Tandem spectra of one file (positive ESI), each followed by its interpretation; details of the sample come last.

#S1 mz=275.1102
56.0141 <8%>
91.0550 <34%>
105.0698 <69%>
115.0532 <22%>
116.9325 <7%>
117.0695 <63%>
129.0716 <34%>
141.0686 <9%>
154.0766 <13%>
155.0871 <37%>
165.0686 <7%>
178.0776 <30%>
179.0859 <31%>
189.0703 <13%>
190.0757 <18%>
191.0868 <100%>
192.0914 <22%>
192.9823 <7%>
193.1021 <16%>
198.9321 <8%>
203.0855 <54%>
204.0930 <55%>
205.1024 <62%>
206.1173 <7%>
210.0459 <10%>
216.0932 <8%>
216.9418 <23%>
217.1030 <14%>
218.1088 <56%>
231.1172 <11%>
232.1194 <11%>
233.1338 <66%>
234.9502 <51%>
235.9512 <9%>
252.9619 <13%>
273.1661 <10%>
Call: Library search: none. Formula: undetermined. Low-mass fragments fit 155.0871 C12H11+, 91.0550 C7H7+, 56.0141 C2H2NO+. Possible markers: 91.0550 (benzyl or tropylium). Retention time: 65 s.

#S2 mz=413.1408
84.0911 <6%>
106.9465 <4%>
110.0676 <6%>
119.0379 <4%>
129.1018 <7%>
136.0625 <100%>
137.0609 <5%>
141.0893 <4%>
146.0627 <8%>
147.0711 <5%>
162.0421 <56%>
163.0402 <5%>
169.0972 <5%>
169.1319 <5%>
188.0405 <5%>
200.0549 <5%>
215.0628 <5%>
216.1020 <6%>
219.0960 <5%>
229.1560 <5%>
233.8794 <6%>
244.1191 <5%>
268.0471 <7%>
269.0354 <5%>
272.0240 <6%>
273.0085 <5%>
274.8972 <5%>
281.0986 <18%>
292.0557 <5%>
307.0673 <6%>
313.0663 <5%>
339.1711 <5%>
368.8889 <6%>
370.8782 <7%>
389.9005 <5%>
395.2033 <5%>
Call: [M+H]+ of C15H20N6O8; best candidate, uncertain: N6-Threonylcarbamoyladenosine, CC(O)C(NC(=O)Nc1ncnc2c1ncn2C1OC(CO)C(O)C1O)C(=O)O. Likely class: Purine nucleosides. Retention time: 133 s.
Assigned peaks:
- 307.0673 = C12H11N4O6+
- 200.0549 = C8H10NO5+
- 169.0972 = C8H13N2O2+
- 163.0402 = C9H7O3+
- 162.0421 = C6H4N5O+
- 137.0609 = C8H9O2+
- 136.0625 = C5H6N5+
- 129.1018 = C6H13N2O+
Candidates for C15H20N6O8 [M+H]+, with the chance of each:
- N6-Threonylcarbamoyladenosine, CC(O)C(NC(=O)Nc1ncnc2c1ncn2C1OC(CO)C(O)C1O)C(=O)O 53%
- none of these 47%

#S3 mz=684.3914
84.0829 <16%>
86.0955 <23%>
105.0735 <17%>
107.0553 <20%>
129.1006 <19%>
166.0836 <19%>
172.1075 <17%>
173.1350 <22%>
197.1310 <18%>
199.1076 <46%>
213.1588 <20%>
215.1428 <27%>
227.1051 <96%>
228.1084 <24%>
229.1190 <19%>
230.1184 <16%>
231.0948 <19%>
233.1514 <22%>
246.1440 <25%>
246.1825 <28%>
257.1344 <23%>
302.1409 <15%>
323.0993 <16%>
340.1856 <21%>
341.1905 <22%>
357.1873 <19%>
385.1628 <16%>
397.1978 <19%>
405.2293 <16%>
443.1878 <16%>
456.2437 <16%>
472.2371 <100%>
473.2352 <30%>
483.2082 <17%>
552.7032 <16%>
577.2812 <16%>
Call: Likely formula C31H53N7O10 ([M+H]+, ion C31H54N7O10+). This scan alone may not settle the call. Retention time: 193 s.
Assigned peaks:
- 483.2082 = C21H31N4O9+
- 473.2352 = C19H33N6O8+
- 472.2371 = C15H34N7O10+
- 443.1878 = C17H27N6O8+
- 397.1978 = C19H29N2O7+
- 385.1628 = C17H25N2O8+
- 246.1825 = C11H24N3O3+
- 231.0948 = C4H15N4O7+
- 230.1184 = C14H16NO2+
- 215.1428 = C15H19O+
- 199.1076 = C9H15N2O3+
- 86.0955 = C5H12N+

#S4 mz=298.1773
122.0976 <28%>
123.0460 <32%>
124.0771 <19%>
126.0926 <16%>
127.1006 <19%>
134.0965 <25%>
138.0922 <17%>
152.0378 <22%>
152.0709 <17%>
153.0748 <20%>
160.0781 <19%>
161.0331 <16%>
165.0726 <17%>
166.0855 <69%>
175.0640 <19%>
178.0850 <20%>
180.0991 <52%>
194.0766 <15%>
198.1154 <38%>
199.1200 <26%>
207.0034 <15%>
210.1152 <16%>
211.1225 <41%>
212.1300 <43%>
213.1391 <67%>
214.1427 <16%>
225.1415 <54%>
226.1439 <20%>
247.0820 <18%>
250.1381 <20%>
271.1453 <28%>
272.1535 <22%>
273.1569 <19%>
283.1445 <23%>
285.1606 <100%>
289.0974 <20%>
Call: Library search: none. Formula: undetermined. Low-mass fragments fit 126.0926 C7H12NO+, 124.0771 C7H10NO+, 122.0976 C8H12N+. Retention time: 250 s.

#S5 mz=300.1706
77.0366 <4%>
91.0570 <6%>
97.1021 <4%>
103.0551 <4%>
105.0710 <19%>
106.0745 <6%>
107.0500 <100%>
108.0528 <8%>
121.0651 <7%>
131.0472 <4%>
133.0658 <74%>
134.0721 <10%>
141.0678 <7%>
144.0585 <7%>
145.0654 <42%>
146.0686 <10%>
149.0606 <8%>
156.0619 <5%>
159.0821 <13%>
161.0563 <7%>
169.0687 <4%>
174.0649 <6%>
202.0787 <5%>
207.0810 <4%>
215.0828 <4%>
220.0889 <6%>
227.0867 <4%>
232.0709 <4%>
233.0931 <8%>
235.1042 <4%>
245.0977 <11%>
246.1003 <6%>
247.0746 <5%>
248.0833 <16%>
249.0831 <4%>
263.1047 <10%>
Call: Best ion formula, uncertain: C17H22N3O2+. Retention time: 271 s.
Assigned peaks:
- 215.0828 = C12H11N2O2+ (C5H11N lost)
- 159.0821 = C11H11O+
- 149.0606 = C9H9O2+
- 145.0654 = C10H9O+
- 133.0658 = C9H9O+
- 121.0651 = C8H9O+
- 107.0500 = C7H7O+
- 105.0710 = C8H9+

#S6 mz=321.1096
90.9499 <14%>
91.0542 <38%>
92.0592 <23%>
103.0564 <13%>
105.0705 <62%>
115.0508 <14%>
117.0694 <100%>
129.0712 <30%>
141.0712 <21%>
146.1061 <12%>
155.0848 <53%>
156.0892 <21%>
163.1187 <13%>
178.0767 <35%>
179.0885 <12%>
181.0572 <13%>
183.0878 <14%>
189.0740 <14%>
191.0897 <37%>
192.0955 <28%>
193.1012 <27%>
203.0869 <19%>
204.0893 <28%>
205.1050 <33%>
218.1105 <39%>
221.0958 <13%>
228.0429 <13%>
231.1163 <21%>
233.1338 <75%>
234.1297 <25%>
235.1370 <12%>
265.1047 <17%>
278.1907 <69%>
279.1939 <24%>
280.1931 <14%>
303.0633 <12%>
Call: [M+Na]+ of C18H18O4, probably Enterolactone, O=C1OCC(Cc2cccc(O)c2)C1Cc1cccc(O)c1. Likely class: Furanoid lignans. This ion alone may not settle the call. Retention time: 273 s.
Assigned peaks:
- 203.0869 = C16H11+
- 193.1012 = C15H13+
- 141.0712 = C11H9+
- 129.0712 = C10H9+
- 117.0694 = C9H9+
- 105.0705 = C8H9+
- 91.0542 = C7H7+ benzyl/tropylium

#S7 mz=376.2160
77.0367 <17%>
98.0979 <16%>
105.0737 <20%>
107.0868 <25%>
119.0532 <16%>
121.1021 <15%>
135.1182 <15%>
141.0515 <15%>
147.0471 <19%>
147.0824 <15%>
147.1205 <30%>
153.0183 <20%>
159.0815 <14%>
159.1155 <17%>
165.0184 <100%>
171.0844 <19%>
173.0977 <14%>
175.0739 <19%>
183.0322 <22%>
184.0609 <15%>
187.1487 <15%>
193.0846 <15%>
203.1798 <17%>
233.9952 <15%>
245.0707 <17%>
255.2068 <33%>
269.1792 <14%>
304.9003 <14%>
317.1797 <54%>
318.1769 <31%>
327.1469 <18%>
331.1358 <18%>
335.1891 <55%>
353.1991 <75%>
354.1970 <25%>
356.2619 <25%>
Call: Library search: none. Formula: undetermined. Low-mass fragments fit 135.1182 C10H15+, 121.1021 C9H13+, 107.0868 C8H11+, 98.0979 C6H12N+. Retention time: 308 s.

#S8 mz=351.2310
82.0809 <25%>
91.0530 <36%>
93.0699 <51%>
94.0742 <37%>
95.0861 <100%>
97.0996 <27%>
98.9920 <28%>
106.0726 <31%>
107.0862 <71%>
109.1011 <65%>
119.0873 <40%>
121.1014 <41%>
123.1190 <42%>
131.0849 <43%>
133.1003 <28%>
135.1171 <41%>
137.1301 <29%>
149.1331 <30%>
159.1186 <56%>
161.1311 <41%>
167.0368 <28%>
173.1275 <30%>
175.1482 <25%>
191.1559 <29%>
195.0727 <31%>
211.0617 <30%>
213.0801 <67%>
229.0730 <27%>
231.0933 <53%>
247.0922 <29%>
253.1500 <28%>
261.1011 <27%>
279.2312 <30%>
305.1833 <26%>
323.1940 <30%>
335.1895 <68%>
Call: Best ion formula, uncertain: C24H31O2+. May be an in-source fragment. Some main peaks are unassigned, so the spectrum may be mixed. Retention time: 337 s.

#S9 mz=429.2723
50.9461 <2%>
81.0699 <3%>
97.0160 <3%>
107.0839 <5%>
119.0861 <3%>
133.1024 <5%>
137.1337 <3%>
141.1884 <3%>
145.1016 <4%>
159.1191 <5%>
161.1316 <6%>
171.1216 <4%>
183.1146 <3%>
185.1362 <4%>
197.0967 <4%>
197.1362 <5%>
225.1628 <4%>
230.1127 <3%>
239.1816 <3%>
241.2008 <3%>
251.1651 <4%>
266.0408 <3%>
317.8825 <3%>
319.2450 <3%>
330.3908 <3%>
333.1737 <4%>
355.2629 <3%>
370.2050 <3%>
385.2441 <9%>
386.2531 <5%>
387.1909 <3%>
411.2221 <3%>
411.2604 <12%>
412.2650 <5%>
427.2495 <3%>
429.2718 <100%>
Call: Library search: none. Formula: undetermined. Precursor loses H2O to 411.2604. Low-mass fragments fit 145.1016 C11H13+, 137.1337 C10H17+, 133.1024 C10H13+, 119.0861 C9H11+, 81.0699 C6H9+. Retention time: 353 s.

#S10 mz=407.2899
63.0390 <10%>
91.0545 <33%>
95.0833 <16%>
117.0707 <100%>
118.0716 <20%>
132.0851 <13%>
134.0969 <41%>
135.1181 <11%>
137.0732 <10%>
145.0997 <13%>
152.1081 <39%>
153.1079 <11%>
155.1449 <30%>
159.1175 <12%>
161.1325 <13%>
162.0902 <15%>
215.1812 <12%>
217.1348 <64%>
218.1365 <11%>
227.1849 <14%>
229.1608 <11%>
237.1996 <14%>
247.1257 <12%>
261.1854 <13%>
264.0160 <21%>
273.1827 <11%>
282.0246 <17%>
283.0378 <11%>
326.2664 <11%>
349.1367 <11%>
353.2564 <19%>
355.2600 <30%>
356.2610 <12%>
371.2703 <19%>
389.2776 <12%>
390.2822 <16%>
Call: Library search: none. Formula: undetermined. Precursor loses H2O to 389.2776, 2 H2O to 371.2703, 3 H2O to 353.2564. Low-mass fragments fit 159.1175 C12H15+, 135.1181 C10H15+, 134.0969 C9H12N+, 117.0707 C9H9+, 91.0545 C7H7+. Possible markers: 91.0545 (benzyl or tropylium). Retention time: 354 s.

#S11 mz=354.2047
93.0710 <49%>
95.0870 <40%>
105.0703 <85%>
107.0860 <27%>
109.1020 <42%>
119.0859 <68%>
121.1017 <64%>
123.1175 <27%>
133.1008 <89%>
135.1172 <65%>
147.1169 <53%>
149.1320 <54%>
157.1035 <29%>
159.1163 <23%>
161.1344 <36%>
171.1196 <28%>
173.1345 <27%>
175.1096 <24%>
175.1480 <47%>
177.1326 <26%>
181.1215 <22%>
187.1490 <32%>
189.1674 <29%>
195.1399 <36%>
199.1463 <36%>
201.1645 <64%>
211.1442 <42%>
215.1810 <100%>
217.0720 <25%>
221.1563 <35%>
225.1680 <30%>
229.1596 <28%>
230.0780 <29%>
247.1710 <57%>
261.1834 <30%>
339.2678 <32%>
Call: Best ion formula, uncertain: C22H28NO3+. This spectrum alone may not be enough to confirm it. Retention time: 372 s.
Assigned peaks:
- 261.1834 = C17H25O2+ (C5H3NO lost)
- 247.1710 = C16H23O2+
- 229.1596 = C16H21O+
- 215.1810 = C16H23+
- 201.1645 = C15H21+
- 195.1399 = C12H19O2+
- 187.1490 = C14H19+
- 181.1215 = C11H17O2+
- 175.1480 = C13H19+
- 173.1345 = C13H17+
- 159.1163 = C12H15+
- 149.1320 = C11H17+
- 147.1169 = C11H15+
- 135.1172 = C10H15+
- 133.1008 = C10H13+
- 123.1175 = C9H15+
- 121.1017 = C9H13+
- 119.0859 = C9H11+
- 109.1020 = C8H13+
- 107.0860 = C8H11+
- 105.0703 = C8H9+
- 95.0870 = C7H11+
- 93.0710 = C7H9+

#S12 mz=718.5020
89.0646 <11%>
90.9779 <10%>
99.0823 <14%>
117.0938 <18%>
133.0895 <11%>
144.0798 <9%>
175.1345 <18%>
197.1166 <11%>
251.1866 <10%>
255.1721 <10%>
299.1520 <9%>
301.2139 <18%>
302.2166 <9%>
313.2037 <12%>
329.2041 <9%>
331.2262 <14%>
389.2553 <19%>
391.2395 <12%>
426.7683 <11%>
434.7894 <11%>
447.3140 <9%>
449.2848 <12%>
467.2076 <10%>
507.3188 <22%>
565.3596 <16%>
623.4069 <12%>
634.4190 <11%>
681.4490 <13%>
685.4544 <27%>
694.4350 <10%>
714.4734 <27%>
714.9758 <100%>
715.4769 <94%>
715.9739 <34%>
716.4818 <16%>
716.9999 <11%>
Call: Best ion formula, uncertain: C34H72NO14+. This spectrum alone may not be enough to confirm it. Some main peaks are unassigned, so the spectrum may be mixed. Retention time: 503 s.

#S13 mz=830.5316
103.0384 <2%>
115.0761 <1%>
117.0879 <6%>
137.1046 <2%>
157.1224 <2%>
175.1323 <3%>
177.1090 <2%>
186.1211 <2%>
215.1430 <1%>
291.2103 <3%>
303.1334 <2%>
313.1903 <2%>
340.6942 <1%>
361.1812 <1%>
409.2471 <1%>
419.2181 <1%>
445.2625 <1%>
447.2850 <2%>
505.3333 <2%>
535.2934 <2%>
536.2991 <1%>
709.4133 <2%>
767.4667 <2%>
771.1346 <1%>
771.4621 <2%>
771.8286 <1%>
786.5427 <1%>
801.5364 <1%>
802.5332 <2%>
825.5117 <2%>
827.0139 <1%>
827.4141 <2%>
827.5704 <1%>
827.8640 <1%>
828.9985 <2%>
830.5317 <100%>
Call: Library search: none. Formula: undetermined. Precursor loses CO to 802.5332, CO2 to 786.5427, C3H9N to 771.4621. Low-mass fragments fit 103.0384 C4H7O3+. Retention time: 541 s.

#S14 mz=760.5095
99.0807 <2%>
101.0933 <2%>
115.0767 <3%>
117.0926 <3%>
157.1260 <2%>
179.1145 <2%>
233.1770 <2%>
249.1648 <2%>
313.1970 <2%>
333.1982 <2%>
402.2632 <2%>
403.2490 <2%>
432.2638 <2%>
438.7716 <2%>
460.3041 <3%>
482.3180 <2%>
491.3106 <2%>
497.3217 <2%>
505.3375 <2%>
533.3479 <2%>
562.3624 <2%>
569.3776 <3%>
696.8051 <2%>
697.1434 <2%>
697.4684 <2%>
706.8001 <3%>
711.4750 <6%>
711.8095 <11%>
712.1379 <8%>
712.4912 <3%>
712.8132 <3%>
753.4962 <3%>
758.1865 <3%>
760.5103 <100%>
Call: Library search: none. Formula: undetermined. Low-mass fragments fit 117.0926 C6H13O2+, 115.0767 C6H11O2+. Retention time: 637 s.

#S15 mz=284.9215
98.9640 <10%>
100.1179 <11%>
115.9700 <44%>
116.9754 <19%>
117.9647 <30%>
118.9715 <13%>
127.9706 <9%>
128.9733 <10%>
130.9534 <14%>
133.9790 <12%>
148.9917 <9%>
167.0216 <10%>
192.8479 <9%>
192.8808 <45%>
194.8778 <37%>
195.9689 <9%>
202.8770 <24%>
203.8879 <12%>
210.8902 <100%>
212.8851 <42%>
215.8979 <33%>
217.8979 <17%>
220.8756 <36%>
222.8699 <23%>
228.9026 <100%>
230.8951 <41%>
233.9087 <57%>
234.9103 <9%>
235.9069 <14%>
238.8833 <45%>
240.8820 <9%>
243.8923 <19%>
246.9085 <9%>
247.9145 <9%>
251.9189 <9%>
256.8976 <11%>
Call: Reads as inorganic or metal-containing ion. This scan alone may not settle the call. Retention time: 796 s.

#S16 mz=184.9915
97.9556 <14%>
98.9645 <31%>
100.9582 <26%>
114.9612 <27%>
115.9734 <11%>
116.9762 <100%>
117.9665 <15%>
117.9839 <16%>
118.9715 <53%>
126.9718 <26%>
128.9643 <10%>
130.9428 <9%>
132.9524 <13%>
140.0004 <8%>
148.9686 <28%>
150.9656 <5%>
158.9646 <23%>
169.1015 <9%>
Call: Reads as inorganic or metal-containing ion. Retention time: 811 s.

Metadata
Sample origin: Mus musculus
Mass spectrometer: maXis
Study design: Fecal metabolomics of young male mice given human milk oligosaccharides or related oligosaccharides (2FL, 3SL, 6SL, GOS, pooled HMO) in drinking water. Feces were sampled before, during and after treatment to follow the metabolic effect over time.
Time: day of treatment: d3
Treatment stage: Treatment
Material: feces
Method: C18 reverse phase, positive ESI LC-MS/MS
Treatment: pHMO in drinking water
Keywords: Metabolomics
